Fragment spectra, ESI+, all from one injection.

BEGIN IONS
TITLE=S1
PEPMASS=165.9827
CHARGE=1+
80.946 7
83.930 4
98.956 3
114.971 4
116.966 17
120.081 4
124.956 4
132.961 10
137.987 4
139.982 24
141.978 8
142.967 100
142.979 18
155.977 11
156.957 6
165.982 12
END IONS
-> Reads as inorganic or metal-containing ion. Estimated probability 0.80. Eluted at 10 s.

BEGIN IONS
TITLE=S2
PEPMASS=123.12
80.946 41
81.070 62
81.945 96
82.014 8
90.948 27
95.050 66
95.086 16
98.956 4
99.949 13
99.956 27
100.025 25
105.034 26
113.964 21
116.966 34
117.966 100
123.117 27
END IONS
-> No confident formula. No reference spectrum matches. Eluted at 8 s.

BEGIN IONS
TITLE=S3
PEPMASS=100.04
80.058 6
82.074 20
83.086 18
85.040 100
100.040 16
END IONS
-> No confident formula. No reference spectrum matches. Eluted at 5 s.

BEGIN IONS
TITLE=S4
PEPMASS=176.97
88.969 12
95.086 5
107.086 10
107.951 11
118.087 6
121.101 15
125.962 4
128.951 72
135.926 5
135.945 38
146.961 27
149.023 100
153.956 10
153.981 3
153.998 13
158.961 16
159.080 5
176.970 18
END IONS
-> Reads as inorganic or metal-containing ion. Estimated probability 0.80. Eluted at 14 s.

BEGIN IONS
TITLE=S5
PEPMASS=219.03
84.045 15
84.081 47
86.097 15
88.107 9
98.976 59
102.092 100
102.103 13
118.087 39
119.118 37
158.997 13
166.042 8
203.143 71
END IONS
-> Low-mass fragments fit 84.045 C4H6NO+. No confident formula. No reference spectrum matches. Eluted at 17 s.

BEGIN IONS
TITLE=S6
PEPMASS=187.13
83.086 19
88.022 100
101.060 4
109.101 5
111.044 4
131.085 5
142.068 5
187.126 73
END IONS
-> No confident formula. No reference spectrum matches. Eluted at 6 s.

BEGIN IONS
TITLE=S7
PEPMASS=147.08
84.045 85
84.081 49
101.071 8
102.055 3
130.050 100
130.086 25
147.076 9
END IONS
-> Low-mass fragments fit 84.081 C5H10N+. No confident formula. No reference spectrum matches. Eluted at 17 s.

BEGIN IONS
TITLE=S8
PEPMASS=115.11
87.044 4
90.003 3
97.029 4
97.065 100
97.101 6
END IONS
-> Low-mass fragments fit 97.101 C7H13+. No confident formula. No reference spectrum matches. Eluted at 6 s.

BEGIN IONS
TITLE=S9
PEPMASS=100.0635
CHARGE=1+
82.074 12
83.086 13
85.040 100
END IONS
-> Low-mass fragments fit 85.040 C3H5N2O+. No confident formula. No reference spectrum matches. Eluted at 7 s.

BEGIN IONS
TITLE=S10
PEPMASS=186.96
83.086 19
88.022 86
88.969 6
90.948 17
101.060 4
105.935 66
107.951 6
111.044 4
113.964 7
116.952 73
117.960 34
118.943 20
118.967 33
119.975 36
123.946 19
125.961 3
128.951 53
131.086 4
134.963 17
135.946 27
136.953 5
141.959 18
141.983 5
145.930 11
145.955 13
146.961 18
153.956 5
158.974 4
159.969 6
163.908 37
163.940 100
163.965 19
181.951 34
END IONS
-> Reads as inorganic or metal-containing ion. Estimated probability 0.80. Eluted at 13 s.

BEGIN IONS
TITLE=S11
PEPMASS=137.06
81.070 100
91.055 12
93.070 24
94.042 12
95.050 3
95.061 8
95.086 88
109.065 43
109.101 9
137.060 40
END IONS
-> Low-mass fragments fit 109.065 C7H9O+, 95.061 C5H7N2+, 93.070 C7H9+, 91.055 C7H7+, 81.070 C6H9+. No confident formula. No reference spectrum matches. Eluted at 6 s.

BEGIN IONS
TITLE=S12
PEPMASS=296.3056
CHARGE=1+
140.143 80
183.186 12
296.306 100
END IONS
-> Low-mass fragments fit 140.143 C9H18N+. No confident formula. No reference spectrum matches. Eluted at 15 s.

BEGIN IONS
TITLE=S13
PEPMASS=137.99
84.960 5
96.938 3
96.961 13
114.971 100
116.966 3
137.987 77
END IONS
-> Reads as inorganic or metal-containing ion. Estimated probability 0.80. Eluted at 10 s.

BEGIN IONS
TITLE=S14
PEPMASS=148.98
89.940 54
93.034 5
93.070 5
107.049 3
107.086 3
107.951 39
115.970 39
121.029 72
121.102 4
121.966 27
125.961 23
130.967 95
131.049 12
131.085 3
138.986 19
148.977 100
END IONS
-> Reads as inorganic or metal-containing ion. Estimated probability 0.80. Eluted at 12 s.

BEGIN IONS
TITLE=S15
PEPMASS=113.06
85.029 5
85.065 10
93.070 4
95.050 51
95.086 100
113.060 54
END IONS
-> Low-mass fragments fit 95.050 C6H7O+, 85.065 C5H9O+. No confident formula. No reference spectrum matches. Eluted at 6 s.

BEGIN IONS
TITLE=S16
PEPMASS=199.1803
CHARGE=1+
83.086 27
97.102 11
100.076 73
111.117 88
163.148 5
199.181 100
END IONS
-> Low-mass fragments fit 111.117 C8H15+, 100.076 C5H10NO+, 97.102 C7H13+, 83.086 C6H11+. No confident formula. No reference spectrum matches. Eluted at 5 s.

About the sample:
Sample origin: Streptomyces albus
MS platform: Q Exactive
Study design: Streptomyces albus J1074 was grown on ISP2 agar for 6 days and extracted with butanol and methanol. An uninoculated ISP2 agar extract serves as the medium blank for metabolite profiling.
Preparation in this study: Grown on ISP2 agar 6 days; extracted with butanol or methanol; Q Exactive LC-MS/MS.
Time: 6 days
Medium: ISP2 agar
Strain: J1074
Title: Streptomyces albus J1074
